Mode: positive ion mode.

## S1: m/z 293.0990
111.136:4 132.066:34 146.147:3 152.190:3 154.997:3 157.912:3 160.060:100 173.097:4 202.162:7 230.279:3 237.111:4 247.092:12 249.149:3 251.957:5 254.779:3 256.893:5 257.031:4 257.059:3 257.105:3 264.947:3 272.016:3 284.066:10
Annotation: Tentative composition C10H17N2O8+. The call may need more than this one scan. (p = 0.71). It comes off at 2664 s.
Possible structures for C10H16N2O8 [M+H]+ (probability): EDTA, O=C(O)CN(CCN(CC(=O)O)CC(=O)O)CC(=O)O: 48%; other: 52%
Assigned peaks: 132.066 = C5H10NO3+ (C5H7NO5 lost); 160.060 = C6H10NO4+ (C4H7NO4 lost); 247.092 = C9H15N2O6+ (CH2O2 lost)

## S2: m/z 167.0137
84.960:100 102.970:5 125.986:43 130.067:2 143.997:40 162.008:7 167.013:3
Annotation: Likely inorganic or metal-containing ion. (p = 0.80). It comes off at 2358 s.

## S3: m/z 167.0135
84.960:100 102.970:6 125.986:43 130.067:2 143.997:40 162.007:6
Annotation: Likely inorganic or metal-containing ion. (p = 0.80). It comes off at 2735 s.

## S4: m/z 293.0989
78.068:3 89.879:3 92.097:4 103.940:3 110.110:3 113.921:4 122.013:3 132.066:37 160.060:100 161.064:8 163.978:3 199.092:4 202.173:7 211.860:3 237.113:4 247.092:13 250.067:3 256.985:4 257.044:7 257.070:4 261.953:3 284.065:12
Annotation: Tentative composition C10H17N2O8+. The call may need more than this one scan. (p = 0.72). It comes off at 2538 s.
Possible structures for C10H16N2O8 [M+H]+ (probability): EDTA, O=C(O)CN(CCN(CC(=O)O)CC(=O)O)CC(=O)O: 48%; other: 52%
Assigned peaks: 132.066 = C5H10NO3+ (C5H7NO5 lost); 160.060 = C6H10NO4+ (C4H7NO4 lost); 247.092 = C9H15N2O6+ (CH2O2 lost)

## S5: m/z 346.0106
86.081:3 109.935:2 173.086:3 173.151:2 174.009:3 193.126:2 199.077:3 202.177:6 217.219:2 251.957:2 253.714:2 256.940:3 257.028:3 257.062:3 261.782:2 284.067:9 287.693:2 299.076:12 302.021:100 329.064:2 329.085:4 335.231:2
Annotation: Tentative composition C14H14NNaO2PS2+. (p = 0.58). It comes off at 2292 s.

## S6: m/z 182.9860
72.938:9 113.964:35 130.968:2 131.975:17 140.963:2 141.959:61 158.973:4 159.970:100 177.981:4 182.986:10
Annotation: Likely inorganic or metal-containing ion. (p = 0.80). It comes off at 2297 s.

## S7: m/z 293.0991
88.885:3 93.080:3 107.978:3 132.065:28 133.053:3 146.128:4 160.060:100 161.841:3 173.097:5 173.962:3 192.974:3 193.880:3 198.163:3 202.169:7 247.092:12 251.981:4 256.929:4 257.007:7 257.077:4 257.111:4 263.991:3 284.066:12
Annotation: Tentative composition C10H17N2O8+. The call may need more than this one scan. (p = 0.71). It comes off at 2729 s.
Possible structures for C10H16N2O8 [M+H]+ (probability): EDTA, O=C(O)CN(CCN(CC(=O)O)CC(=O)O)CC(=O)O: 48%; other: 52%
Assigned peaks: 132.065 = C5H10NO3+ (C5H7NO5 lost); 160.060 = C6H10NO4+ (C4H7NO4 lost); 247.092 = C9H15N2O6+ (CH2O2 lost); 257.077 = C10H13N2O6+ (2 H2O lost)

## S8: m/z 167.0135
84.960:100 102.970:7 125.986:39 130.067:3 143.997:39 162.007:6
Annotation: Likely inorganic or metal-containing ion. (p = 0.80). It comes off at 2579 s.

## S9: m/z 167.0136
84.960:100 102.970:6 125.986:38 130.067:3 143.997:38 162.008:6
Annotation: Likely inorganic or metal-containing ion. (p = 0.80). It comes off at 2463 s.

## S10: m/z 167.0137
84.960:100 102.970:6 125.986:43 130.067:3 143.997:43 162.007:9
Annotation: Likely inorganic or metal-containing ion. (p = 0.80). It comes off at 2642 s.

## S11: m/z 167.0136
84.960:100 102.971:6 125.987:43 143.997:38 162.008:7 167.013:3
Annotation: Likely inorganic or metal-containing ion. (p = 0.80). It comes off at 2333 s.

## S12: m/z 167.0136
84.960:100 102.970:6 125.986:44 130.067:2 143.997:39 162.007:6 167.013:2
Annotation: Likely inorganic or metal-containing ion. (p = 0.80). It comes off at 2496 s.

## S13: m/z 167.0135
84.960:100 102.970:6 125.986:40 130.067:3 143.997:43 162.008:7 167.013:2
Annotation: Likely inorganic or metal-containing ion. (p = 0.80). It comes off at 2540 s.

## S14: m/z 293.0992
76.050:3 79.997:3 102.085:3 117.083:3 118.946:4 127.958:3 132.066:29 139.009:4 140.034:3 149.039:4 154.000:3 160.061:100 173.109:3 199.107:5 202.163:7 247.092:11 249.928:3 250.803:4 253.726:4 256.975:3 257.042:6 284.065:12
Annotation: Tentative composition C10H17N2O8+. The call may need more than this one scan. (p = 0.71). It comes off at 2636 s.
Possible structures for C10H16N2O8 [M+H]+ (probability): EDTA, O=C(O)CN(CCN(CC(=O)O)CC(=O)O)CC(=O)O: 48%; other: 52%
Assigned peaks: 132.066 = C5H10NO3+ (C5H7NO5 lost); 160.061 = C6H10NO4+ (C4H7NO4 lost); 247.092 = C9H15N2O6+ (CH2O2 lost)

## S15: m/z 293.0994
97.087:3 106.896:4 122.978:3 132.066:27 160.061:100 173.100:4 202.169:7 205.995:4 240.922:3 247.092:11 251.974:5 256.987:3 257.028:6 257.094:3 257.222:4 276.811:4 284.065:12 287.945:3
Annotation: Tentative composition C10H17N2O8+. The call may need more than this one scan. (p = 0.57). It comes off at 2596 s.
Possible structures for C10H16N2O8 [M+H]+ (probability): EDTA, O=C(O)CN(CCN(CC(=O)O)CC(=O)O)CC(=O)O: 42%; other: 58%
Assigned peaks: 132.066 = C5H10NO3+ (C5H7NO5 lost); 160.061 = C6H10NO4+ (C4H7NO4 lost); 247.092 = C9H15N2O6+ (CH2O2 lost)

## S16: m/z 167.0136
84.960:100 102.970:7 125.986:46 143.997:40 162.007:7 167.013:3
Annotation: Likely inorganic or metal-containing ion. (p = 0.80). It comes off at 2302 s.

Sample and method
Source: Pseudonocardia
Study design: Actinobacteria isolated from ancient polar environments were cultured and their extracts profiled by LC-MS to assess specialized metabolite potential. Each isolate has two runs, and the study compares metabolite profiles across isolates and taxa.
Strain: KRD184
Study: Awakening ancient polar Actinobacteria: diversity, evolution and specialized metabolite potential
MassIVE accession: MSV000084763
